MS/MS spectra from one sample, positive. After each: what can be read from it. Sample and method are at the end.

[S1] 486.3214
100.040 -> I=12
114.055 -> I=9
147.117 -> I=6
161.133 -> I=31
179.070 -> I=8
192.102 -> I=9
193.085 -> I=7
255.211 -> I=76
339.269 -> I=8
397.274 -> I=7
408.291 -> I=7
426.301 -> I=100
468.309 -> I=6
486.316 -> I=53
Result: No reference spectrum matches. No confident formula. Mass differences fit C2H4O2 to 426.301. Low-mass fragments fit 161.133 C12H17+, 147.117 C11H15+, 114.055 C5H8NO2+, 100.040 C4H6NO2+. It comes off at 327 s.

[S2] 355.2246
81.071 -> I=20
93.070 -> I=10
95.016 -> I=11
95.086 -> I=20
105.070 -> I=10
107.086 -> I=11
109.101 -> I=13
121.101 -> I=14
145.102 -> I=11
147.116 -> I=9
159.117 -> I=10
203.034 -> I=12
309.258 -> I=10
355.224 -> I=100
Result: Tentative composition C21H32NaO3+. Confidence 0.66. It comes off at 317 s.
Possible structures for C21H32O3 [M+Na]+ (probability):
  oxymetholone, CC12CC(=CO)C(=O)CC1CCC1C2CCC2(C)C1CCC2(C)O, p=0.36
  Alfaxalone, CC(=O)C1CCC2C3CCC4CC(O)CCC4(C)C3C(=O)CC12C, p=0.05
  other, p=0.59
Peak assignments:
  m/z 81.071 C6H9+
  m/z 93.070 C7H9+
  m/z 95.086 C7H11+
  m/z 105.070 C8H9+
  m/z 107.086 C8H11+
  m/z 109.101 C8H13+
  m/z 121.101 C9H13+
  m/z 145.102 C11H13+
  m/z 147.116 C11H15+
  m/z 159.117 C12H15+
  m/z 355.224 precursor

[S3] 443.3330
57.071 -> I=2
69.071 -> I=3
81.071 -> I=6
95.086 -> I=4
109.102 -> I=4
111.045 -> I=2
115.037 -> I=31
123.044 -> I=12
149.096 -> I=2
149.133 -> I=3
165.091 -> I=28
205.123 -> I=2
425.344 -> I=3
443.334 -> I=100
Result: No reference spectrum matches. No confident formula. Low-mass fragments fit 149.133 C11H17+, 149.096 C10H13O+, 123.044 C7H7O2+, 111.045 C6H7O2+, 109.102 C8H13+, 95.086 C7H11+, 81.071 C6H9+, 69.071 C5H9+, 57.071 C4H9+. It comes off at 352 s.

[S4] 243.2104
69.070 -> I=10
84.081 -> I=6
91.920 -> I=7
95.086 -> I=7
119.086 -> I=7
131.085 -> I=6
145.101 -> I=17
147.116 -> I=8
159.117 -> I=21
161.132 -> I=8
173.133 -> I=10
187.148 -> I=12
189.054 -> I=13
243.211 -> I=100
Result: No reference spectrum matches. No confident formula. Mass differences fit C4H8 to 187.148. Low-mass fragments fit 173.133 C13H17+, 159.117 C12H15+, 145.101 C11H13+, 131.085 C10H11+, 119.086 C9H11+, 95.086 C7H11+, 69.070 C5H9+. It comes off at 313 s.

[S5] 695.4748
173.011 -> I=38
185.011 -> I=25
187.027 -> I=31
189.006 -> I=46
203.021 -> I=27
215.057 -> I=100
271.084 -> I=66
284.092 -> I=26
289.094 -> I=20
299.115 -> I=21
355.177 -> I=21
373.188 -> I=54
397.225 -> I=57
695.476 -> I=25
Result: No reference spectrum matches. Tentative formulas, best first: C38H68N2O7P+ 0.14. It comes off at 357 s.

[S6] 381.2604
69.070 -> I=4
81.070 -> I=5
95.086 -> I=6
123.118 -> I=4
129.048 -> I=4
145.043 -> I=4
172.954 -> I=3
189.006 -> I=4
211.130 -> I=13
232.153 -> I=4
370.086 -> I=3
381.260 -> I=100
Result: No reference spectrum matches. No confident formula. Low-mass fragments fit 95.086 C7H11+, 81.070 C6H9+, 69.070 C5H9+. It comes off at 360 s.

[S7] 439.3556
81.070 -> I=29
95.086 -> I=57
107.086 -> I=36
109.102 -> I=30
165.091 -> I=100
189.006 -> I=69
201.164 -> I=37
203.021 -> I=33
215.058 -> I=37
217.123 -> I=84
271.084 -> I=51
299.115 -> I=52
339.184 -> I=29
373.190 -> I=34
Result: Tentative composition C30H47O2+. Confidence 0.84. It comes off at 345 s.
Peak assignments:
  m/z 81.070 C6H9+
  m/z 95.086 C7H11+
  m/z 107.086 C8H11+
  m/z 109.102 C8H13+
  m/z 165.091 C10H13O2+
  m/z 201.164 C15H21+
  m/z 217.123 C14H17O2+

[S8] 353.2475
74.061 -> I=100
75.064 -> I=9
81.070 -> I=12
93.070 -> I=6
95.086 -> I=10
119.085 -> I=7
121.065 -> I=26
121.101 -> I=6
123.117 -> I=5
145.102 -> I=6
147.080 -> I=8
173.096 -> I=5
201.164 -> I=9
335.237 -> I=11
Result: Likely formula C24H32O2 ([M+H]+, ion C24H33O2+). Some main peaks are unassigned, so the spectrum may be mixed. It comes off at 309 s.

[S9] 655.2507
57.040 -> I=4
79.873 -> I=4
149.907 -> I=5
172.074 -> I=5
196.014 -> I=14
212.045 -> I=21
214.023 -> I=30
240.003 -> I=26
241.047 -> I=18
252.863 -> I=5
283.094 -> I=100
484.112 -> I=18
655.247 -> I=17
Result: Likely formula C36H40O10 ([M+Na]+, ion C36H40NaO10+). Confidence 0.76. It comes off at 317 s.
Possible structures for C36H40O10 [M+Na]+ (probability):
  COc1ccc2ccc(=O)oc2c1CC1OC2(C=Cc3c(cc4occc4c3OCC=C(C)CCC(O)C(C)(C)O)O2)OC1(C)C (in silico), p=0.15
  other, p=0.85
Peak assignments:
  m/z 212.045 C11H9NaO3+•
  m/z 214.023 C10H7NaO4+•
  m/z 241.047 C12H10NaO4+
  m/z 283.094 C15H16NaO4+
  m/z 484.112 C26H21NaO8+•
  m/z 655.247 precursor

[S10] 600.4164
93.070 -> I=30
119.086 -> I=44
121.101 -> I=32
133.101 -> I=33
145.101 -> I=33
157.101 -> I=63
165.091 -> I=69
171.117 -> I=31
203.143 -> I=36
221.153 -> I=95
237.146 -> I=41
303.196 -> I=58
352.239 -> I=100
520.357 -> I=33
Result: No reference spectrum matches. Tentative formulas, best first: C36H59NO4P+ 0.18. Low-mass fragments fit 171.117 C13H15+, 157.101 C12H13+, 145.101 C11H13+, 133.101 C10H13+, 121.101 C9H13+, 119.086 C9H11+, 93.070 C7H9+. It comes off at 379 s.

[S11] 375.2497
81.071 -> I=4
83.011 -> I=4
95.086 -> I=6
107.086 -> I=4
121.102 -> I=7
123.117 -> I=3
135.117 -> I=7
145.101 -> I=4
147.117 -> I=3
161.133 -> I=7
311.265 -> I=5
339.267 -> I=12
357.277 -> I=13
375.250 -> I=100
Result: Tentative composition C21H36NaO4+. Another ion of the same compound would help confirm this. Confidence 0.64. It comes off at 351 s.
Peak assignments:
  m/z 81.071 C6H9+
  m/z 83.011 C2H4NaO2+
  m/z 95.086 C7H11+
  m/z 107.086 C8H11+
  m/z 121.102 C9H13+
  m/z 123.117 C9H15+
  m/z 135.117 C10H15+
  m/z 145.101 C11H13+
  m/z 147.117 C11H15+
  m/z 161.133 C12H17+
  m/z 375.250 precursor

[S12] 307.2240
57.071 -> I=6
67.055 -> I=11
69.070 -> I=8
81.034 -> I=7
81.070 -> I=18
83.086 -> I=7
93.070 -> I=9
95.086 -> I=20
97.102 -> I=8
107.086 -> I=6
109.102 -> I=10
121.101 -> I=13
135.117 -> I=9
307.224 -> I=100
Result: Tentative composition C17H32NaO3+. Another ion of the same compound would help confirm this. Confidence 0.74. It comes off at 375 s.
Peak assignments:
  m/z 57.071 C4H9+
  m/z 67.055 C5H7+
  m/z 69.070 C5H9+
  m/z 81.034 C5H5O+
  m/z 81.070 C6H9+
  m/z 83.086 C6H11+
  m/z 93.070 C7H9+
  m/z 95.086 C7H11+
  m/z 97.102 C7H13+
  m/z 107.086 C8H11+
  m/z 109.102 C8H13+
  m/z 121.101 C9H13+
  m/z 135.117 C10H15+
  m/z 307.224 precursor

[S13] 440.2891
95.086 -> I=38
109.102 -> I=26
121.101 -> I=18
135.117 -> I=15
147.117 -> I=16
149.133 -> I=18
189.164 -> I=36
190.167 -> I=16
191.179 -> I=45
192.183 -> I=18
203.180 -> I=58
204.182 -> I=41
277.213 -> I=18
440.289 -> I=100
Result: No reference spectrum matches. No confident formula. Low-mass fragments fit 149.133 C11H17+, 147.117 C11H15+, 135.117 C10H15+, 121.101 C9H13+, 109.102 C8H13+, 95.086 C7H11+. It comes off at 379 s.

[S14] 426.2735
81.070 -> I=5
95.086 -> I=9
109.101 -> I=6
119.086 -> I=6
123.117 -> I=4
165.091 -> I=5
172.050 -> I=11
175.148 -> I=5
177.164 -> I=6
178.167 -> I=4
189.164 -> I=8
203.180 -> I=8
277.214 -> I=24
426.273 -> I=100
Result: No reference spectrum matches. No confident formula. Low-mass fragments fit 123.117 C9H15+, 119.086 C9H11+, 109.101 C8H13+, 95.086 C7H11+, 81.070 C6H9+. It comes off at 366 s.

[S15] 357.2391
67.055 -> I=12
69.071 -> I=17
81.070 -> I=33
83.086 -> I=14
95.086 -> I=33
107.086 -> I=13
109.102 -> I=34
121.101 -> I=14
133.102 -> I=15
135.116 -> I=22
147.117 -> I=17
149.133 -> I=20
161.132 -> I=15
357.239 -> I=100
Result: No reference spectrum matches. Tentative formulas, best first: C18H33N2O5+ 0.19. Low-mass fragments fit 161.132 C12H17+, 149.133 C11H17+, 147.117 C11H15+, 135.116 C10H15+, 133.102 C10H13+, 121.101 C9H13+, 109.102 C8H13+, 107.086 C8H11+, 95.086 C7H11+, 83.086 C6H11+, 81.070 C6H9+, 69.071 C5H9+, 67.055 C5H7+. It comes off at 369 s.

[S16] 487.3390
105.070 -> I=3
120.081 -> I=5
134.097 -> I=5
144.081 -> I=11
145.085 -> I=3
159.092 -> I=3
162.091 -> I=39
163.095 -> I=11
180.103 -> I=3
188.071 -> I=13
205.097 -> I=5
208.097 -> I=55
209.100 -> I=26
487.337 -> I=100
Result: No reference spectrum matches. No confident formula. Low-mass fragments fit 159.092 C10H11N2+, 144.081 C10H10N+, 134.097 C9H12N+, 120.081 C8H10N+, 105.070 C8H9+. It comes off at 344 s.

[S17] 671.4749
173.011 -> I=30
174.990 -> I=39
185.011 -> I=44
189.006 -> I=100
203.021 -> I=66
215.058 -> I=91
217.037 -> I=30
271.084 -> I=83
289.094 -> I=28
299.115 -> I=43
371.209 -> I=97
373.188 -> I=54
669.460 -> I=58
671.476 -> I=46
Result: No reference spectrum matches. Tentative formulas, best first: C36H68N2O7P+ 0.17. It comes off at 350 s.

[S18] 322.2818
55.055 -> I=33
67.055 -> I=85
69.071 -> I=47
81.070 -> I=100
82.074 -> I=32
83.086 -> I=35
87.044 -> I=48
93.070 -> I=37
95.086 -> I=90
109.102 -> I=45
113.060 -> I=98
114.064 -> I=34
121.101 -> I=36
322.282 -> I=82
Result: Tentative composition C21H37O2+. What was isolated is the M+1 isotope of that ion. Confidence 0.63. It comes off at 378 s.

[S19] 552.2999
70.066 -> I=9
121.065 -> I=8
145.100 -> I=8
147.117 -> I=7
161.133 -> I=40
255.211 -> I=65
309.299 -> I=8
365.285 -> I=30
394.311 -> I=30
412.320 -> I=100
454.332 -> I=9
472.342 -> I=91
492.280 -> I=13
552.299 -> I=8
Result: Likely formula C29H45NO7S ([M+H]+, ion C29H46NO7S+). Confidence 0.72. It comes off at 310 s.
Peak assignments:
  m/z 70.066 C4H8N+
  m/z 121.065 C8H9O+
  m/z 147.117 C11H15+
  m/z 161.133 C12H17+
  m/z 255.211 C19H27+
  m/z 365.285 C26H37O+
  m/z 394.311 C27H40NO+
  m/z 412.320 C27H42NO2+
  m/z 454.332 C29H44NO3+ (loss of H2O4S)
  m/z 472.342 C29H46NO4+ (loss of SO3)
  m/z 492.280 C27H42NO5S+ (loss of C2H4O2)
  m/z 552.299 precursor

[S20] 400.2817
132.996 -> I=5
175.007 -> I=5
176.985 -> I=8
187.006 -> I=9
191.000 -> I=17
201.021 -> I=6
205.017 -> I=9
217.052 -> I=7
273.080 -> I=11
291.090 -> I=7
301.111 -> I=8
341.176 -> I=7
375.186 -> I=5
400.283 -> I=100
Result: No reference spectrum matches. No confident formula. It comes off at 344 s.

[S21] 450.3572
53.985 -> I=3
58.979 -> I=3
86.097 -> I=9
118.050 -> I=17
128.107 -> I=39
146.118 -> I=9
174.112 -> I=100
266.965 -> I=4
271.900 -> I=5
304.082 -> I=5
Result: Tentative composition C27H48NO4+. Confidence 0.60. It comes off at 323 s.
Peak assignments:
  m/z 86.097 C5H12N+
  m/z 118.050 C4H8NO3+
  m/z 128.107 C7H14NO+
  m/z 146.118 C7H16NO2+
  m/z 174.112 C8H16NO3+

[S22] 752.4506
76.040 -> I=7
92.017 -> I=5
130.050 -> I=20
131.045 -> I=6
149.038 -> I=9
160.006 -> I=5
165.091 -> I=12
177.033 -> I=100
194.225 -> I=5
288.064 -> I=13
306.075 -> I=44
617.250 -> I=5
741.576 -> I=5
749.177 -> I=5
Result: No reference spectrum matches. No confident formula. Low-mass fragments fit 130.050 C5H8NO3+, 76.040 C2H6NO2+. It comes off at 376 s.

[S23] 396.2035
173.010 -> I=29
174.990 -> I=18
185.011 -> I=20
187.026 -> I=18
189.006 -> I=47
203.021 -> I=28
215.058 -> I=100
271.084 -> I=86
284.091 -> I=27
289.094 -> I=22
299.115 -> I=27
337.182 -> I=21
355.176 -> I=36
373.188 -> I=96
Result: Likely metal adduct ion. Confidence 0.60. It comes off at 360 s.

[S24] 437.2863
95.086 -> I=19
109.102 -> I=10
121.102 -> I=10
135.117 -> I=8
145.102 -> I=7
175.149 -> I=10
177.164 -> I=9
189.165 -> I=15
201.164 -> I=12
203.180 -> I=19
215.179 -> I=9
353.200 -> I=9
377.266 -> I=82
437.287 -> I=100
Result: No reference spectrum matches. Tentative formulas, best first: C20H41N2O8+ 0.09. Mass differences fit C2H4O2 to 377.266. Low-mass fragments fit 145.102 C11H13+, 135.117 C10H15+, 121.102 C9H13+, 109.102 C8H13+. It comes off at 341 s.

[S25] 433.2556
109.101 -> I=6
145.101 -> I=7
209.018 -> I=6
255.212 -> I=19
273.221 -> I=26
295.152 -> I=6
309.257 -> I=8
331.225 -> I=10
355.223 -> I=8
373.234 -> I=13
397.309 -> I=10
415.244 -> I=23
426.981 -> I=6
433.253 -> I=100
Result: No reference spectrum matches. No confident formula. Low-mass fragments fit 109.101 C8H13+. It comes off at 327 s.

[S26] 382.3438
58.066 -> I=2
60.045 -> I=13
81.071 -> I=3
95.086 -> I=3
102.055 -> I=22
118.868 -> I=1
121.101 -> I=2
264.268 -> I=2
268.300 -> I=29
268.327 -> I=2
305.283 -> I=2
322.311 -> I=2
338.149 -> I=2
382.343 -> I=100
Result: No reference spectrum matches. Tentative formulas, best first: C22H44N3O2+ 0.11. Low-mass fragments fit 121.101 C9H13+, 102.055 C4H8NO2+, 95.086 C7H11+, 81.071 C6H9+, 60.045 C2H6NO+, 58.066 C3H8N+. It comes off at 336 s.

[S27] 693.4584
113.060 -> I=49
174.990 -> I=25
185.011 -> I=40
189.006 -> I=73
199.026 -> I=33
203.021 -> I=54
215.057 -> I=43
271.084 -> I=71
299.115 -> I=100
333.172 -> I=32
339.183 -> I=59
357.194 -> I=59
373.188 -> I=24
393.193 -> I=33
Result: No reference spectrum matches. Tentative formulas, best first: C38H66N2O7P+ 0.10. Low-mass fragments fit 113.060 C6H9O2+. It comes off at 350 s.

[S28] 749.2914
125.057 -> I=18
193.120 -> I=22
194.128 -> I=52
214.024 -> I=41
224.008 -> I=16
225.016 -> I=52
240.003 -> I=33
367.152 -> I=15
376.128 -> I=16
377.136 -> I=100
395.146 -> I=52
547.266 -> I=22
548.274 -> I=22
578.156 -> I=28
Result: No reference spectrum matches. Tentative formulas, best first: C42H46NaO11+ 0.22. It comes off at 358 s.

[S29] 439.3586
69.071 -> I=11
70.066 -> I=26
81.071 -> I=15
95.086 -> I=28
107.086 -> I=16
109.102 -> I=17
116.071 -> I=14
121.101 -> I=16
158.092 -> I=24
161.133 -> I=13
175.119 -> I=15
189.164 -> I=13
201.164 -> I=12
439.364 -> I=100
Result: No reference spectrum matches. No confident formula. Low-mass fragments fit 161.133 C12H17+, 158.092 C6H12N3O2+, 121.101 C9H13+, 116.071 C5H10NO2+, 109.102 C8H13+, 107.086 C8H11+, 95.086 C7H11+, 81.071 C6H9+, 70.066 C4H8N+, 69.071 C5H9+. It comes off at 312 s.

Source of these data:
Species: Homo sapiens
Instrument: Q Exactive
Method: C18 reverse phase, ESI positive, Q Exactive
Extract: methanol-water (1:1)
Treatment: anti-inflammatory diet
Material: feces
Time: visit T2
Clinical group: rheumatoid arthritis
Dataset: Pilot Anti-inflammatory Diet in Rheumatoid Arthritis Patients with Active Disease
Keywords: rheumatoid arthritis, diet
